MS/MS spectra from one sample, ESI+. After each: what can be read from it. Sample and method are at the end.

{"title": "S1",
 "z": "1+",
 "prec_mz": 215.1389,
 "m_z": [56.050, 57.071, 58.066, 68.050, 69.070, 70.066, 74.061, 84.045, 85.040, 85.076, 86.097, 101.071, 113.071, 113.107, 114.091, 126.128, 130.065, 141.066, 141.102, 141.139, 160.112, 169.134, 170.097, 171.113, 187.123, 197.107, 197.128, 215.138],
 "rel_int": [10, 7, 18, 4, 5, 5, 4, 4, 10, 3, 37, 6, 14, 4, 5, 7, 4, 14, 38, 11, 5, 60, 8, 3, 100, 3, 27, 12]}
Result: Likely formula C10H18N2O3 ([M+H]+, ion C10H19N2O3+). Confidence 0.97. RT = 0.9 min.
Assigned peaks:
215.138 C10H19N2O3+ (precursor)
197.128 C10H17N2O2+ (H2O lost)
169.134 C9H17N2O+ (CH2O2 lost)
141.139 C8H17N2+ (C2H2O3 lost)
141.102 C7H13N2O+ (C3H6O2 lost)
141.066 C6H9N2O2+ (C4H10O lost)
126.128 C8H16N+ (C2H3NO3 lost)
114.091 C6H12NO+ (C4H7NO2 lost)
113.071 C5H9N2O+ (C5H10O2 lost)
101.071 C4H9N2O+ (C6H10O2 lost)
86.097 C5H12N+ (C5H7NO3 lost)
85.040 C3H5N2O+ (C7H14O2 lost)
74.061 C3H8NO+ (C7H11NO2 lost)
70.066 C4H8N+ (C6H11NO3 lost)
69.070 C5H9+ (C5H10N2O3 lost)
58.066 C3H8N+ (C7H11NO3 lost)
57.071 C4H9+ (C6H10N2O3 lost)
56.050 C3H6N+ (C7H13NO3 lost)
Structure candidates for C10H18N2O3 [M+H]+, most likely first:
CC(C)CC1NC(=O)C(C(C)O)NC1=O: 0.16
3-butan-2-yl-6-(1-hydroxyethyl)piperazine-2,5-dione, CCC(C)C1NC(=O)C(C(C)O)NC1=O (in silico): 0.10
none of these: 0.74

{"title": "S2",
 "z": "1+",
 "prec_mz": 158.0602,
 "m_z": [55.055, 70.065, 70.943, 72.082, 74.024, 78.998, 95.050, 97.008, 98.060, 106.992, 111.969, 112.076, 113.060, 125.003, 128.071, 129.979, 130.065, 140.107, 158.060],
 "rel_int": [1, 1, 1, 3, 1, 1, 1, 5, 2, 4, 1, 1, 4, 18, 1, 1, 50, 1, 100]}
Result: Tentatively Indole-3-acetic acid, O=C(O)Cc1c[nH]c2ccccc12 (C10H9NO2, [M+H-H2O]+). Confidence 0.51. RT = 0.9 min.
Assigned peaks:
158.060 C10H8NO+ (precursor)
130.065 C9H8N+ (CO lost)
Structure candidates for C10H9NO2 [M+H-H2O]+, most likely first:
Indole-3-acetic acid, O=C(O)Cc1c[nH]c2ccccc12: 0.51
none of these: 0.49

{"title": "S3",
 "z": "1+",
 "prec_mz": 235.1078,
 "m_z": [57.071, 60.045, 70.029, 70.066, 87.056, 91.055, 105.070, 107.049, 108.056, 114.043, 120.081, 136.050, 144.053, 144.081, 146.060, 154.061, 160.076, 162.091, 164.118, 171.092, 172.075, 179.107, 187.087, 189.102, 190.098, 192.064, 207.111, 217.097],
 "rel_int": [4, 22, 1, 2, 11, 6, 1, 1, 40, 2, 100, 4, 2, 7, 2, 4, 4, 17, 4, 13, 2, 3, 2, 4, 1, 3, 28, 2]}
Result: Tentatively CYCLO(-PHE-SER), O=C1NC(Cc2ccccc2)C(=O)NC1CO or a related isomer (C12H14N2O3, [M+H]+). Likely class: Carboxylic acids and derivatives. Confidence 0.53. RT = 1.0 min.
Assigned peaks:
189.102 C11H13N2O+ (CH2O2 lost)
171.092 C11H11N2+ (CH2O2 + H2O lost)
162.091 C10H12NO+ (C2H3NO2 lost)
160.076 C10H10NO+ (C2H5NO2 lost)
144.081 C10H10N+ (C2H5NO3 lost)
120.081 C8H10N+ (C4H5NO3 lost)
91.055 C7H7+ (C5H8N2O3 lost)
87.056 C3H7N2O+ (C9H8O2 lost)
60.045 C2H6NO+ (C10H9NO2 lost)
Structure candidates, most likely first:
CYCLO(-PHE-SER), O=C1NC(Cc2ccccc2)C(=O)NC1CO as [M+H]+: 0.53
Ser-phe, NC(CO)C(=O)NC(Cc1ccccc1)C(=O)O as [M+H-H2O]+: 0.10
none of these: 0.37

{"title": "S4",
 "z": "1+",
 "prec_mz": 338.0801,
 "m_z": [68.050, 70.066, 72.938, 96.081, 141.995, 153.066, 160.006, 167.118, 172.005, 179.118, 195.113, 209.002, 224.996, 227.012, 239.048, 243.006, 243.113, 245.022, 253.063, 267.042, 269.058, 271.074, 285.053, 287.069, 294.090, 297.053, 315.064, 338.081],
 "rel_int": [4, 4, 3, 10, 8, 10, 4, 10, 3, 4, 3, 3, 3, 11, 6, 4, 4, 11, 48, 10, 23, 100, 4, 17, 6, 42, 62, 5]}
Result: Fragments with one fitting formula: 153.066 C7H9N2O2+, 96.081 C6H10N+. Formula: undetermined. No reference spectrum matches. RT = 1.1 min

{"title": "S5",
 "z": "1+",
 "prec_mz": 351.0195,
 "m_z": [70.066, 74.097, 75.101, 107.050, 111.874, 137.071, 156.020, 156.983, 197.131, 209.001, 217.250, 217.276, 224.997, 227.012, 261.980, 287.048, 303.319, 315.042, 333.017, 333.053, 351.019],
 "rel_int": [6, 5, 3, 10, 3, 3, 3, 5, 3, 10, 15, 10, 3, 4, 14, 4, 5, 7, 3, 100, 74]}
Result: Fragments with one fitting formula: 107.050 C7H7O+, 74.097 C4H12N+. Formula: undetermined. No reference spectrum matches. RT = 1.2 min

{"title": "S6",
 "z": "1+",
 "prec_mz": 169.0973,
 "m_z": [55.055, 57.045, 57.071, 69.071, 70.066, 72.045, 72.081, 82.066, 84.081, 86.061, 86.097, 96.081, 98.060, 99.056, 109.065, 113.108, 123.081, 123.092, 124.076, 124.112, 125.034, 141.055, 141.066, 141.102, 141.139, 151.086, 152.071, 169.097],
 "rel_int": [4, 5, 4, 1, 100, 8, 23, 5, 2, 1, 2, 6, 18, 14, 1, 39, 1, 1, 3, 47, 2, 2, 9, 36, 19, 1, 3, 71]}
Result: Tentatively Cyclo(-Ala-Pro), CC1N=C(O)C2CCCN2C1=O (C8H12N2O2, [M+H]+). Confidence 0.64. RT = 1.2 min.
Assigned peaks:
169.097 C8H13N2O2+ (precursor)
141.102 C7H13N2O+ (CO lost)
141.066 C6H9N2O2+ (C2H4 lost)
113.108 C6H13N2+ (C2O2 lost)
99.056 C4H7N2O+ (C4H6O lost)
98.060 C5H8NO+ (C3H5NO lost)
96.081 C6H10N+ (C2H3NO2 lost)
82.066 C5H8N+ (C3H5NO2 lost)
72.081 C4H10N+ (C4H3NO2 lost)
72.045 C3H6NO+ (C5H7NO lost)
70.066 C4H8N+ (C4H5NO2 lost)
57.071 C4H9+ (C4H4N2O2 lost)
57.045 C2H5N2+ (C6H8O2 lost)
Structure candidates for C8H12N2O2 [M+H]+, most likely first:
Cyclo(-Ala-Pro), CC1N=C(O)C2CCCN2C1=O: 0.64
3-methyl-6-propan-2-ylidenepiperazine-2,5-dione, CC(C)=C1NC(=O)C(C)NC1=O: 0.03
none of these: 0.33

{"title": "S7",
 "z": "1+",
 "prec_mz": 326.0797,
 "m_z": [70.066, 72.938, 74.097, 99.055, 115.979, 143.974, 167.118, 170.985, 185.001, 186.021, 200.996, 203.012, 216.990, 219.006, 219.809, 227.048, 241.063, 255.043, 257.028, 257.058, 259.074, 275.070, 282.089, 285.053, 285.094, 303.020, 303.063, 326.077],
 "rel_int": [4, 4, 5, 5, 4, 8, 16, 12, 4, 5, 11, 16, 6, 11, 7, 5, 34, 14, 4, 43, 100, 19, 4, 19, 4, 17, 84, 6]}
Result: Reads as iron adduct ion (FeC12H20N3O4+). Confidence 0.78. RT = 1.2 min

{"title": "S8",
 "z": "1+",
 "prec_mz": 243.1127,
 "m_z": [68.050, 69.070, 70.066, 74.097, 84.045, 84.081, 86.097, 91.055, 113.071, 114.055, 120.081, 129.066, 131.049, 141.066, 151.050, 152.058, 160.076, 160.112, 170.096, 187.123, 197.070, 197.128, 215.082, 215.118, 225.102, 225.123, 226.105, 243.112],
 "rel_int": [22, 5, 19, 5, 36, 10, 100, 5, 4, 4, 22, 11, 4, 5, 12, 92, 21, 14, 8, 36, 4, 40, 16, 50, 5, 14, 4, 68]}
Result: Ion formula C14H15N2O2+; adduct and structure open. Confidence 0.99. RT = 1.2 min.
Assigned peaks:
243.112 C14H15N2O2+ (precursor)
225.102 C14H13N2O+ (H2O lost)
215.118 C13H15N2O+ (CO lost)
215.082 C12H11N2O2+ (C2H4 lost)
187.123 C12H15N2+ (C2O2 lost)
170.096 C12H12N+ (C2H3NO2 lost)
160.112 C11H14N+ (C3HNO2 lost)
160.076 C10H10NO+ (C4H5NO lost)
152.058 C7H8N2O2+•
151.050 C7H7N2O2+ (C7H8 lost)
141.066 C6H9N2O2+ (C8H6 lost)
131.049 C9H7O+ (C5H8N2O lost)
129.066 C5H9N2O2+ (C9H6 lost)
120.081 C8H10N+ (C6H5NO2 lost)
114.055 C5H8NO2+ (C9H7N lost)
91.055 C7H7+ (C7H8N2O2 lost)
84.081 C5H10N+ (C9H5NO2 lost)
84.045 C4H6NO+ (C10H9NO lost)
70.066 C4H8N+ (C10H7NO2 lost)
69.070 C5H9+ (C9H6N2O2 lost)
68.050 C4H6N+ (C10H9NO2 lost)

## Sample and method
Species: Bacillus subtilis
Study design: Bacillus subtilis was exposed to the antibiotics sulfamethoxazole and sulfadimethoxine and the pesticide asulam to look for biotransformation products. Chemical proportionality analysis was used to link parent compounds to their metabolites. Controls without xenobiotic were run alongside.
Run details: treatment: untreated control
Project: ChemProp2-Xenobiotic Metabolism
Repository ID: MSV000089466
